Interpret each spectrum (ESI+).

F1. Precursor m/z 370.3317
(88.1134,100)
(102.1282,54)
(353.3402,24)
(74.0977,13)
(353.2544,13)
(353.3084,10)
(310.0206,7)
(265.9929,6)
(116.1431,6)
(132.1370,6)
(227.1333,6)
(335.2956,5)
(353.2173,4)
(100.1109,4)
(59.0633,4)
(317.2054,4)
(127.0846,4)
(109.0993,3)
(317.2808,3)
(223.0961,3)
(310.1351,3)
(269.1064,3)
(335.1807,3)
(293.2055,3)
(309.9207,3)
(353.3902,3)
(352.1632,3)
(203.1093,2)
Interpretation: Low-mass fragments fit 116.1431 C7H18N+, 102.1282 C6H16N+. No formula scored well. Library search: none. Eluted at 9.7 min.

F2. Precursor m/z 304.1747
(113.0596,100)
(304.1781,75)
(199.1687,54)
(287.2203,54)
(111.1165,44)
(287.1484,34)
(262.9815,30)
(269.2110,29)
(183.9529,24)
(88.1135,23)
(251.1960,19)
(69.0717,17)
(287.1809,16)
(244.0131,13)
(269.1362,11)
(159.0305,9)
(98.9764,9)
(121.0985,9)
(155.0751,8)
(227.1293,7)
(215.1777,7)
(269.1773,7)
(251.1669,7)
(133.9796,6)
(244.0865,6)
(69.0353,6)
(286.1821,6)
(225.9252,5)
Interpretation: Neutral losses: NH3 to 287.1484, H2O + NH3 to 269.1362. Low-mass fragments fit 113.0596 C6H9O2+, 111.1165 C8H15+. No formula scored well. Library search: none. Eluted at 12.7 min.

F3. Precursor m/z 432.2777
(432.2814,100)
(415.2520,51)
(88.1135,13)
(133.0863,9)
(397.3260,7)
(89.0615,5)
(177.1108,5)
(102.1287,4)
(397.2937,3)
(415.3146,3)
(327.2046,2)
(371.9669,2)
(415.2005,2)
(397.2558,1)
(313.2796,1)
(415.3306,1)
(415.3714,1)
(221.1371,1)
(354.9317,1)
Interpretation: Neutral losses: NH3 to 415.2520. Low-mass fragments fit 133.0863 C6H13O3+. Commonly read as 133.0863 (polyethylene glycol unit), though other structures fit. Ranked ion formulas (unconfirmed): C22H42NO5S+ (41% of fragment height). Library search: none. Eluted at 10.8 min.

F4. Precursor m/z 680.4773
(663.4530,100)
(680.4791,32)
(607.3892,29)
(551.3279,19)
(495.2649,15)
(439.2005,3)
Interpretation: [M+NH4]+ of C42H63O4P; probably Tris(2,4-di-tert-butylphenyl)phosphate, CC(C)(C)c1ccc(OP(=O)(Oc2ccc(C(C)(C)C)cc2C(C)(C)C)Oc2ccc(C(C)(C)C)cc2C(C)(C)C)c(C(C)(C)C)c1 or a near isomer. Class: Organic phosphoric acids and derivatives. Eluted at 12.3 min.
Chance of each structure for C42H63O4P [M+NH4]+: 36% Tris(2,4-di-tert-butylphenyl)phosphate, CC(C)(C)c1ccc(OP(=O)(Oc2ccc(C(C)(C)C)cc2C(C)(C)C)Oc2ccc(C(C)(C)C)cc2C(C)(C)C)c(C(C)(C)C)c1; 4% tris(3,5-ditert-butylphenyl) phosphate, CC(C)(C)c1cc(OP(=O)(Oc2cc(C(C)(C)C)cc(C(C)(C)C)c2)Oc2cc(C(C)(C)C)cc(C(C)(C)C)c2)cc(C(C)(C)C)c1; 60% something else
Peak formulas, by exact mass: m/z 495.2649 C30H40O4P+; m/z 551.3279 C34H48O4P+; m/z 607.3892 C38H56O4P+ loss of C4H11N; m/z 663.4530 C42H64O4P+ loss of NH3; m/z 680.4791 C42H67NO4P+ precursor

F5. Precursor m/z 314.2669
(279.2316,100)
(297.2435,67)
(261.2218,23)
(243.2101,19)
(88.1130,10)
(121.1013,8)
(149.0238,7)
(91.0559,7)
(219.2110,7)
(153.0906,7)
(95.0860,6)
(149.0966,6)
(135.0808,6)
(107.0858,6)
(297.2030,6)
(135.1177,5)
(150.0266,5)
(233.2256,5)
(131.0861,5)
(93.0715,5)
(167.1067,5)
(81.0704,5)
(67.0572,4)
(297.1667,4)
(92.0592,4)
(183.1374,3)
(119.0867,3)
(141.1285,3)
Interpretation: Ion C18H36NO3+, likely [M+NH4]+ of C18H32O3; structure open. Eluted at 9.5 min.
Peak formulas, by exact mass: m/z 81.0704 C6H9+; m/z 95.0860 C7H11+; m/z 107.0858 C8H11+; m/z 121.1013 C9H13+; m/z 131.0861 C10H11+; m/z 135.0808 C9H11O+; m/z 149.0966 C10H13O+; m/z 153.0906 C9H13O2+; m/z 167.1067 C10H15O2+; m/z 219.2110 C16H27+ loss of C2H9NO3; m/z 233.2256 C17H29+ loss of CH7NO3; m/z 243.2101 C18H27+ loss of H9NO3; m/z 261.2218 C18H29O+ loss of 2 H2O + NH3; m/z 279.2316 C18H31O2+ loss of H2O + NH3; m/z 297.2435 C18H33O3+ loss of NH3

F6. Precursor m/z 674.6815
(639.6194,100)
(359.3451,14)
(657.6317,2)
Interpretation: Likely inorganic or metal-containing ion. Eluted at 9.2 min.

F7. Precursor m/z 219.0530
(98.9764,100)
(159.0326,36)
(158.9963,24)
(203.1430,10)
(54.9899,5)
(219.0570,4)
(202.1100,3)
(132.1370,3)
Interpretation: Likely metal adduct ion. Eluted at 7.9 min.

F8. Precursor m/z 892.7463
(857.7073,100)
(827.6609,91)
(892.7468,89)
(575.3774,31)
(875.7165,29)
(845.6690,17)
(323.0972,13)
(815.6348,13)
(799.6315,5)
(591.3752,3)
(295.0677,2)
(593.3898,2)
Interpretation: Neutral losses: NH3 to 875.7165, H2O + NH3 to 857.7073. No formula scored well. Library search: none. Eluted at 10.2 min.

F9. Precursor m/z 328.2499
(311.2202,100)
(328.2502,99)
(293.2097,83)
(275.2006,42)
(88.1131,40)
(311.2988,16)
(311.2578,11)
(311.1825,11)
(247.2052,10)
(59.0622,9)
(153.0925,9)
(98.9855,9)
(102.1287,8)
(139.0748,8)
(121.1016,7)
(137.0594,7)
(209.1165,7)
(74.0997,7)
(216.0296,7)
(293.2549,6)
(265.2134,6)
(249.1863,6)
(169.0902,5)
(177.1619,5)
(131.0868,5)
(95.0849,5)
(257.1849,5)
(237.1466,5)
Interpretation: Ranked ion formulas (unconfirmed): C18H34NO4+ (47% of fragment height). If C18H34NO4+: fragment formulas: 311.2202 C18H31O4+, 293.2097 C18H29O3+, 275.2006 C18H27O2+, 247.2052 C17H27O+, 139.0748 C8H11O2+, 137.0594 C8H9O2+, 121.1016 C9H13+, 95.0849 C7H11+. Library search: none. Eluted at 9.4 min.

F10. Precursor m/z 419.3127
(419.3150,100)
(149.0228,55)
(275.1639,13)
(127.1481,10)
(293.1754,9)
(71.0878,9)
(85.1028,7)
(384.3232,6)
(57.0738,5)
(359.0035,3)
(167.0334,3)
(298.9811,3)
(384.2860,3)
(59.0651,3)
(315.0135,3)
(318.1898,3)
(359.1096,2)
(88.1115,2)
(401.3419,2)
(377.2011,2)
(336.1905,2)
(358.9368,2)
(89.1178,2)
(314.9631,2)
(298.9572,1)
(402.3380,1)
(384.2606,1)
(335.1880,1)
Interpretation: Low-mass fragments fit 127.1481 C9H19+. No formula scored well. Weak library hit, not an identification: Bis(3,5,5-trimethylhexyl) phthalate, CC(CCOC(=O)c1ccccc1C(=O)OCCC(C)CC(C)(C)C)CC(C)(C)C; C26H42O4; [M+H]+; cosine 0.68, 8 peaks. Eluted at 7.8 min.

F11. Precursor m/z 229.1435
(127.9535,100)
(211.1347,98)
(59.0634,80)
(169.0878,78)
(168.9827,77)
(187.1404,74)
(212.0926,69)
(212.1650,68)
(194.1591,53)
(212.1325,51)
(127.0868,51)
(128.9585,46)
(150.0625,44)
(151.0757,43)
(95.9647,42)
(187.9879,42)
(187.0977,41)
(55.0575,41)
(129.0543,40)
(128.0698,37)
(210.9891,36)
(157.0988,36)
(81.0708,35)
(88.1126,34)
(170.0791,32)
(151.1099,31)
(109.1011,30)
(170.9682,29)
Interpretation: Low-mass fragments fit 109.1011 C8H13+, 88.1126 C5H14N+. No formula scored well. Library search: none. Eluted at 8.0 min.

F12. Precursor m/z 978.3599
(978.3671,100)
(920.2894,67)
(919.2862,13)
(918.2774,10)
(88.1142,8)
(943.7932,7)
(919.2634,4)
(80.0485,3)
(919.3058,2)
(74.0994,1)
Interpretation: Neutral losses: C3H9N to 919.2862. Low-mass fragments fit 80.0485 C5H6N+. No formula scored well. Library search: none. Eluted at 10.4 min.

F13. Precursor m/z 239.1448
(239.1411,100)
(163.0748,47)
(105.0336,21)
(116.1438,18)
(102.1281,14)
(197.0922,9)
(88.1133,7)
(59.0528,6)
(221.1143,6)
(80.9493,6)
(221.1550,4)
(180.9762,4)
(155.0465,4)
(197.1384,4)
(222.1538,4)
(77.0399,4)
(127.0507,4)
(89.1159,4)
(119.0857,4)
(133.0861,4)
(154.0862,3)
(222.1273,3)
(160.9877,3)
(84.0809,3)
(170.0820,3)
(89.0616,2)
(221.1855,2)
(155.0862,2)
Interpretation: Low-mass fragments fit 119.0857 C9H11+, 116.1438 C7H18N+. No formula scored well. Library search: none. Eluted at 13.4 min.

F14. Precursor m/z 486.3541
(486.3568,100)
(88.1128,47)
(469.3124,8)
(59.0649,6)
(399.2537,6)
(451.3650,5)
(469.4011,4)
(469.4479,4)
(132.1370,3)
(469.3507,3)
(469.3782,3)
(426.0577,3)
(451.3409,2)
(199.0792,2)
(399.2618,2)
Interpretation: Ion formula probably C28H49NNaO4+. This ion alone may not settle the call. Eluted at 7.7 min.
Peak formulas, by exact mass: m/z 88.1128 C5H14N+; m/z 486.3568 C28H49NNaO4+ precursor

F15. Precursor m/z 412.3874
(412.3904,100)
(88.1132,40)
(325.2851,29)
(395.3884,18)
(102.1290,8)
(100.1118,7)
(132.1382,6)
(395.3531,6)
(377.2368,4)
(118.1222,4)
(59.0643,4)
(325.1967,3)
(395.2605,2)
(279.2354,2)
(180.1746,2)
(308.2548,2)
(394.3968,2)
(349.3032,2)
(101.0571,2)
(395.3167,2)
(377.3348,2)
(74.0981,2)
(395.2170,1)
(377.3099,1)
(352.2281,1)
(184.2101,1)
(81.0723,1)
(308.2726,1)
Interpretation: Low-mass fragments fit 132.1382 C7H18NO+, 118.1222 C6H16NO+, 100.1118 C6H14N+. No formula scored well. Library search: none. Eluted at 7.9 min.

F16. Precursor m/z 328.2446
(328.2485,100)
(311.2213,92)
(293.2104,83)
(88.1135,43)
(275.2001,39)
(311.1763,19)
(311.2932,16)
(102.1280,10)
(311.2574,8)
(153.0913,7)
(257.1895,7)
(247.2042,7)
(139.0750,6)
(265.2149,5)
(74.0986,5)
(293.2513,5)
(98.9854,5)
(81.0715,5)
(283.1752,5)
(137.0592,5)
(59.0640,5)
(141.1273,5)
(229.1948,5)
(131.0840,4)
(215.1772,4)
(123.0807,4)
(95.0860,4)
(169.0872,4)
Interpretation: Low-mass fragments fit 102.1280 C6H16N+. No formula scored well. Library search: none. Eluted at 11.8 min.

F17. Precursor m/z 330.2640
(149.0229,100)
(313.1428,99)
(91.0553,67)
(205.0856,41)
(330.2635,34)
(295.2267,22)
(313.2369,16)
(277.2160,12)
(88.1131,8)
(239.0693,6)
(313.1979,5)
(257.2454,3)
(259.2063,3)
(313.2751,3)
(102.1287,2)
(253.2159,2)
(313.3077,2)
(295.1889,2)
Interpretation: Ion formula probably C18H36NO4+. This spectrum alone may not be enough to confirm it. Eluted at 8.8 min.

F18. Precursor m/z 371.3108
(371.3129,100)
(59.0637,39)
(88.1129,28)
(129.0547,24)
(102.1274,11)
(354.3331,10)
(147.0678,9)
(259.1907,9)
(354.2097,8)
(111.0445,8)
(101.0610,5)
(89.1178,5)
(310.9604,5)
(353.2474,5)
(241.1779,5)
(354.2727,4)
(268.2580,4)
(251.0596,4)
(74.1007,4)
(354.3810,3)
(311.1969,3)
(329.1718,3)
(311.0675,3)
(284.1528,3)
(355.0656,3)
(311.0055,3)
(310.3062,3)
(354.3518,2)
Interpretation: Low-mass fragments fit 129.0547 C6H9O3+, 111.0445 C6H7O2+, 102.1274 C6H16N+. No formula scored well. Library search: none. Eluted at 9.4 min.

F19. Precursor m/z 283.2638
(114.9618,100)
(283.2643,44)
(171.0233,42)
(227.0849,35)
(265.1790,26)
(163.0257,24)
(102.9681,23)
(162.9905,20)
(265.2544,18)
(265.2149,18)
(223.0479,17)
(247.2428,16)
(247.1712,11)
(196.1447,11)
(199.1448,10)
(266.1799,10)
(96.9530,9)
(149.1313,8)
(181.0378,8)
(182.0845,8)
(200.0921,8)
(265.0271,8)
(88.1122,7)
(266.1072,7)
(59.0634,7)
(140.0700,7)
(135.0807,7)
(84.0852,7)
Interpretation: Ion formula probably C18H35O2+. Eluted at 7.9 min.

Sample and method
This injection: material: standard lipid mix; run type: standard
Study: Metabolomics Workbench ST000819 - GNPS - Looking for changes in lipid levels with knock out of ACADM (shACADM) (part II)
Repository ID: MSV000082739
